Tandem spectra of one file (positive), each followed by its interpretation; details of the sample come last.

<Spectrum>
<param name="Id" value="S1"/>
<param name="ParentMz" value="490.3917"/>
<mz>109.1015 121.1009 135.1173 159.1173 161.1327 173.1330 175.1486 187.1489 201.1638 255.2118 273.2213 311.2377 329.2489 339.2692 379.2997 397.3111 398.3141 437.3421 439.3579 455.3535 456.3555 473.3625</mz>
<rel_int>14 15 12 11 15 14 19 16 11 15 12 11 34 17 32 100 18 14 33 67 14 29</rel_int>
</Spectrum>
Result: Neutral losses: NH3 to 473.3625, H2O + NH3 to 455.3535. Formula candidates: C27H56NO4S+ (score 0.59, explains 55%). Under C27H56NO4S+: peaks explained: 473.3625 C27H53O4S+, 455.3535 C27H51O3S+, 437.3421 C27H49O2S+, 397.3111 C24H45O2S+, 379.2997 C24H43OS+, 329.2489 C19H37O2S+, 255.2118 C16H31S+, 109.1015 C8H13+. RT 8.9 min.

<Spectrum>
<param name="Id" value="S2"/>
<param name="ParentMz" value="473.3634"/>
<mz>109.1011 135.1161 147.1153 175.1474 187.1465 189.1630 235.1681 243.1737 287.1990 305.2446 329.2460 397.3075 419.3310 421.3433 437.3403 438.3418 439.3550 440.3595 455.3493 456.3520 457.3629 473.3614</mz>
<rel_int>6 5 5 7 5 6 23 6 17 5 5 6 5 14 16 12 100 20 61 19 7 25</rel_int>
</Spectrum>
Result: The ion is C30H49O4+. RT 8.8 min.

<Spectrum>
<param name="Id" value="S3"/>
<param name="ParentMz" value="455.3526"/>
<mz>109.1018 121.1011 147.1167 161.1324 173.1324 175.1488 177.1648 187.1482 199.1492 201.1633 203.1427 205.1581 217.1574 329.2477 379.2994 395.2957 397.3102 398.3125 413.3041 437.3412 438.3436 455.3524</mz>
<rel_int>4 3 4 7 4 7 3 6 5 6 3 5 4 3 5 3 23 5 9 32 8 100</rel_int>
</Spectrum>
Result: Neutral losses: H2O to 437.3412, C3H6 to 413.3041. Small ions: 147.1167 C11H15+. RT 9.0 min.

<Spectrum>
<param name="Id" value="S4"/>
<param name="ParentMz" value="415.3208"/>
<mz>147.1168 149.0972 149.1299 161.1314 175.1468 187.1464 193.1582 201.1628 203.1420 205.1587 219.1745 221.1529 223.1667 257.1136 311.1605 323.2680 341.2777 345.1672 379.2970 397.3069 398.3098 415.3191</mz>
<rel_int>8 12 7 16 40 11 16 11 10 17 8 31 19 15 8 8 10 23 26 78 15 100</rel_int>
<ann>"C11H15+" "" "" "" "C13H19+" "C14H19+" "C13H21O+" "C15H21+" "C14H19O+" "" "" "C14H21O2+" "" "" "" "" "" "" "C27H39O+ loss of 2 H2O" "C27H41O2+ loss of H2O" "" "precursor"</ann>
</Spectrum>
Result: C27H43O3+; most likely C27H42O3 as [M+H]+. No structure assigned. RT 8.7 min.

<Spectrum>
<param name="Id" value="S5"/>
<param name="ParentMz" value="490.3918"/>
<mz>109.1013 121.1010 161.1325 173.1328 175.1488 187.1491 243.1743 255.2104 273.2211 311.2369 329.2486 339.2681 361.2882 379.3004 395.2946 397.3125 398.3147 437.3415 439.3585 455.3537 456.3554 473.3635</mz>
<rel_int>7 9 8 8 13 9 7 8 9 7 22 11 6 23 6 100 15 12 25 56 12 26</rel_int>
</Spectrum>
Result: Neutral losses: NH3 to 473.3635, H2O + NH3 to 455.3537. Formula candidates: C27H56NO4S+ (score 0.62, explains 61%). Under C27H56NO4S+: fragments: 473.3635 C27H53O4S+, 455.3537 C27H51O3S+, 437.3415 C27H49O2S+, 397.3125 C24H45O2S+, 395.2946 C24H43O2S+, 379.3004 C24H43OS+, 329.2486 C19H37O2S+, 255.2104 C19H27+, 109.1013 C8H13+. RT 9.0 min.

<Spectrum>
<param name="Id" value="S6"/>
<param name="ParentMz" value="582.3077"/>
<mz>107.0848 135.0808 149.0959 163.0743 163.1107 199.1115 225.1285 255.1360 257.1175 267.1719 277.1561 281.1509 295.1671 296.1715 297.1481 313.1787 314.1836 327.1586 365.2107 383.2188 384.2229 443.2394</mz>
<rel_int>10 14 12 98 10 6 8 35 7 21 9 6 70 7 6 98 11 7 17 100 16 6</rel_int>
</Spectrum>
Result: Small ions: 149.0959 C10H13O+, 107.0848 C8H11+. RT 8.7 min.

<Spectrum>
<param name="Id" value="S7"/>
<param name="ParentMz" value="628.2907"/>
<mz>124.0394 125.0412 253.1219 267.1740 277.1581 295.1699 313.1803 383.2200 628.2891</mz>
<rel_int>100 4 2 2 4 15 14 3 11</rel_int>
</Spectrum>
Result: Small ions: 124.0394 C6H6NO2+. Formula candidates: C32H47NNaO8S+ (score 0.17, explains 96%). RT 9.0 min.

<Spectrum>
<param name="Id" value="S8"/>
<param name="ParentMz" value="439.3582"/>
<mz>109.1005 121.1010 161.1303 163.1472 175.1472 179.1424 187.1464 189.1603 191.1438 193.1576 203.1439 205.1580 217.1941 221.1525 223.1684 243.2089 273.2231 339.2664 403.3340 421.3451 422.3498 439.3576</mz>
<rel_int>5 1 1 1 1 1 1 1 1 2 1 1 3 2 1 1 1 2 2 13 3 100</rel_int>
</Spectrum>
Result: Neutral losses: H2O to 421.3451. Formula candidates: C30H47O2+ (score 0.76, explains 79%). Under C30H47O2+: fragment formulas: 421.3451 C30H45O+, 403.3340 C30H43+, 339.2664 C24H35O+, 243.2089 C18H27+, 223.1684 C14H23O2+, 221.1525 C14H21O2+, 217.1941 C16H25+, 205.1580 C14H21O+, 193.1576 C13H21O+, 187.1464 C14H19+, 179.1424 C12H19O+, 175.1472 C13H19+, 163.1472 C12H19+, 109.1005 C8H13+. RT 8.7 min.

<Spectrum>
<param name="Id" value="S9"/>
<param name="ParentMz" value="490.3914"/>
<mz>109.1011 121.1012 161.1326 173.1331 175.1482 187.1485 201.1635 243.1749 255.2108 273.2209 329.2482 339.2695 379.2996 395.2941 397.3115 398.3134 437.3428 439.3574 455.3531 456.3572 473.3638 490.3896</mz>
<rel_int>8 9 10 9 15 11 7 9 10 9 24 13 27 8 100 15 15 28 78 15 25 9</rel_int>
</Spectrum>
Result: Neutral losses: NH3 to 473.3638, H2O + NH3 to 455.3531. Formula candidates: C27H56NO4S+ (score 0.61, explains 60%). Under C27H56NO4S+: fragments: 473.3638 C27H53O4S+, 455.3531 C27H51O3S+, 437.3428 C27H49O2S+, 397.3115 C24H45O2S+, 395.2941 C24H43O2S+, 379.2996 C24H43OS+, 329.2482 C19H37O2S+, 201.1635 C15H21+, 109.1011 C8H13+. RT 8.9 min.

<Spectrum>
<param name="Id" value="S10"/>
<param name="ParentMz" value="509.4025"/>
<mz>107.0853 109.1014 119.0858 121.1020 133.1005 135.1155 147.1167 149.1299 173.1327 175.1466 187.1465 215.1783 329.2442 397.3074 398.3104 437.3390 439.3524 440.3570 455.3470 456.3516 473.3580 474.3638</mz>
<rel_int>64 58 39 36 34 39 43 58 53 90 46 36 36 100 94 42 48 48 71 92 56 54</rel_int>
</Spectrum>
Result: Best ion formula, uncertain: C30H54NO5+. What was isolated is the M+1 isotope of that ion. RT 8.7 min.

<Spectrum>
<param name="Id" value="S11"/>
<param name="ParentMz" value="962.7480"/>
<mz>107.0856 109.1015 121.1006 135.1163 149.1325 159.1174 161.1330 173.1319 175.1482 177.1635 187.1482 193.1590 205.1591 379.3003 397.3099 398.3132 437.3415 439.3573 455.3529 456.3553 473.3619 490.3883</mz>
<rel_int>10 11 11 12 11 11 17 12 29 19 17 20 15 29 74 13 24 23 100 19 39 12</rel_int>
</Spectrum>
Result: Small ions: 173.1319 C13H17+, 135.1163 C10H15+, 107.0856 C8H11+. RT 8.9 min.

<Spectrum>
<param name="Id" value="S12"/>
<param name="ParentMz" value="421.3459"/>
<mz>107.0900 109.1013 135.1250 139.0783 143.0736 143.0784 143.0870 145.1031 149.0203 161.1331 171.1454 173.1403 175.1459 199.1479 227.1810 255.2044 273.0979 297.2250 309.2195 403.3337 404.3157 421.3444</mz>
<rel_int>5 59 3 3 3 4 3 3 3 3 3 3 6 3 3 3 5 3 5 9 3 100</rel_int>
<ann>"" "C8H13+" "" "" "" "" "" "" "" "" "" "" "" "C15H19+" "" "" "" "" "C22H29O+" "C30H43+ loss of H2O" "" "precursor"</ann>
</Spectrum>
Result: Best ion formula, uncertain: C30H45O+. RT 9.0 min.

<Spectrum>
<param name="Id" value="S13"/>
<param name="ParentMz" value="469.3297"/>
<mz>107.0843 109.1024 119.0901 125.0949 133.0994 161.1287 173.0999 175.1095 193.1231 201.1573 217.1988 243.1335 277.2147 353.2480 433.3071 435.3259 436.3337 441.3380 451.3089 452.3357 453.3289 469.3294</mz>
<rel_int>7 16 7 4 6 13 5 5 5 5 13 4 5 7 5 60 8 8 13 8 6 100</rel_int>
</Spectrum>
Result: Best ion formula, uncertain: C30H45O4+. RT 9.0 min.

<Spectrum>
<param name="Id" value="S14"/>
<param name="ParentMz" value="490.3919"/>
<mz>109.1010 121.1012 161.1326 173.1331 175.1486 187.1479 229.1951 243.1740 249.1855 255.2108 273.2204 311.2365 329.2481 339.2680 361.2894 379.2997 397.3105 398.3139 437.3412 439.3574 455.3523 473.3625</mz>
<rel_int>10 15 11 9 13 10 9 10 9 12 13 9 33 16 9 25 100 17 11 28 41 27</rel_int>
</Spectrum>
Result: Neutral losses: NH3 to 473.3625, H2O + NH3 to 455.3523. Formula candidates: C27H56NO4S+ (score 0.57, explains 67%). Under C27H56NO4S+: fragment formulas: 473.3625 C27H53O4S+, 455.3523 C27H51O3S+, 437.3412 C27H49O2S+, 397.3105 C24H45O2S+, 379.2997 C24H43OS+, 361.2894 C24H41S+, 329.2481 C19H37O2S+, 243.1740 C17H23O+, 187.1479 C14H19+, 109.1010 C8H13+. RT 9.0 min.

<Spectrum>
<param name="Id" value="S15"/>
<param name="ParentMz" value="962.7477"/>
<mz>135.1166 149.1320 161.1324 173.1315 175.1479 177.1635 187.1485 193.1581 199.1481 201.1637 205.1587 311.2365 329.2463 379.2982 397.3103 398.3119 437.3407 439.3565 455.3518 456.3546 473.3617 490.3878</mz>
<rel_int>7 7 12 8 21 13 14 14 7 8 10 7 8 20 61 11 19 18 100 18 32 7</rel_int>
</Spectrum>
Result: Small ions: 173.1315 C13H17+, 149.1320 C11H17+, 135.1166 C10H15+. RT 8.9 min.

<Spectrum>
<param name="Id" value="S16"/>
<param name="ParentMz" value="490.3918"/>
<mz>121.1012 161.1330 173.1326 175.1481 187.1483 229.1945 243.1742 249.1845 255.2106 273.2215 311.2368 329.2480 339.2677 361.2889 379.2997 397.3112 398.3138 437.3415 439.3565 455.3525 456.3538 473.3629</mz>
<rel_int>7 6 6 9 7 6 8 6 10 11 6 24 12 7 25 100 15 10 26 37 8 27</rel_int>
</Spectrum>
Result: Neutral losses: NH3 to 473.3629, H2O + NH3 to 455.3525. Formula candidates: C27H56NO4S+ (score 0.64, explains 69%). Under C27H56NO4S+: fragment formulas: 473.3629 C27H53O4S+, 455.3525 C27H51O3S+, 437.3415 C27H49O2S+, 397.3112 C24H45O2S+, 379.2997 C24H43OS+, 361.2889 C24H41S+, 329.2480 C19H37O2S+, 255.2106 C19H27+, 249.1845 C16H25O2+, 243.1742 C17H23O+, 229.1945 C17H25+, 175.1481 C13H19+. RT 9.0 min.

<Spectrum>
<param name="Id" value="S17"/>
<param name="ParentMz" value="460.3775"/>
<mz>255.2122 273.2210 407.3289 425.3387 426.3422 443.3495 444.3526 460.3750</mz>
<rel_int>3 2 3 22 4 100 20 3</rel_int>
<ann>"" "" "" "C29H45O2+ loss of H2O + NH3" "" "C29H47O3+ loss of NH3" "" "precursor"</ann>
</Spectrum>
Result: C29H50NO3+; most likely C29H46O3 as [M+NH4]+. No structure assigned. RT 8.8 min.

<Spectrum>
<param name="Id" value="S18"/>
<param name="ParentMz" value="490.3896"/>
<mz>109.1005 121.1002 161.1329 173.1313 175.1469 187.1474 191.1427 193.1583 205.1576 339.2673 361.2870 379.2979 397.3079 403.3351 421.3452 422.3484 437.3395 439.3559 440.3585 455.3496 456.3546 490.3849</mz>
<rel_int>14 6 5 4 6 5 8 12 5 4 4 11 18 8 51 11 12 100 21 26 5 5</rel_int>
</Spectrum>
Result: C30H52NO4+; most likely C30H48O4 as [M+NH4]+. No structure assigned. RT 8.7 min.

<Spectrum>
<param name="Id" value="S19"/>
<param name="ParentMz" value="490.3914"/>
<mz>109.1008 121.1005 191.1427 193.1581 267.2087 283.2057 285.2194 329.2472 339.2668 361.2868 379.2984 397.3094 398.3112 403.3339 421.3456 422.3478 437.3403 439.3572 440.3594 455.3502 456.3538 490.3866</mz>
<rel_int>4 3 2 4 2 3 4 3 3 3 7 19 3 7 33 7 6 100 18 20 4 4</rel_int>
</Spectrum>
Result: C30H52NO4+; most likely C30H48O4 as [M+NH4]+. No structure assigned. RT 8.7 min.

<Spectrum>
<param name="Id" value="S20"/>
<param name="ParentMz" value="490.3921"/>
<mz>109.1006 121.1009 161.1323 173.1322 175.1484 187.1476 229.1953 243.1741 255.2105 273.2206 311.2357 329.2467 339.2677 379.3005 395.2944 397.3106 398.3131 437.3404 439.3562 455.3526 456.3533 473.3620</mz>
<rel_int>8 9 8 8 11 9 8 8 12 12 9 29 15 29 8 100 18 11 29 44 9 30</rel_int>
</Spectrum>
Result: Neutral losses: H2O + NH3 to 455.3526. Small ions: 173.1322 C13H17+, 109.1006 C8H13+. Formula candidates: C27H56NO4S+ (score 0.50, explains 65%). RT 9.0 min.

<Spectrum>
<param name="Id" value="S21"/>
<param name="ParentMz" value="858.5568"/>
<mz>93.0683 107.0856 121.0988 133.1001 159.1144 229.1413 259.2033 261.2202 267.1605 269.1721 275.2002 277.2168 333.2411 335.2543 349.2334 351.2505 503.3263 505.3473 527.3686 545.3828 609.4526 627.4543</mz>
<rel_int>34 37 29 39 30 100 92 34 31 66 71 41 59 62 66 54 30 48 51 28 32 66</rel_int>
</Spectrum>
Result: Small ions: 107.0856 C8H11+. RT 8.8 min.

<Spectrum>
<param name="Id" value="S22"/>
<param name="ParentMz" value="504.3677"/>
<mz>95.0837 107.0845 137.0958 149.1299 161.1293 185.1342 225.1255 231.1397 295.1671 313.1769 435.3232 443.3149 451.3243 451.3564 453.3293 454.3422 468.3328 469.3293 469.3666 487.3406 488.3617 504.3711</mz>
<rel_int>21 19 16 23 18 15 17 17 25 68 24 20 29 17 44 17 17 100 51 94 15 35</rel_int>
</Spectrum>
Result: The ion is C30H50NO5+. RT 9.0 min.

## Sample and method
Species: Euphorbia amygdaloides
Instrument: Maxis II q-TOF
Preparation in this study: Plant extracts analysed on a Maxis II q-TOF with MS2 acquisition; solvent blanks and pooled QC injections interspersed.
Study: Various plant parts
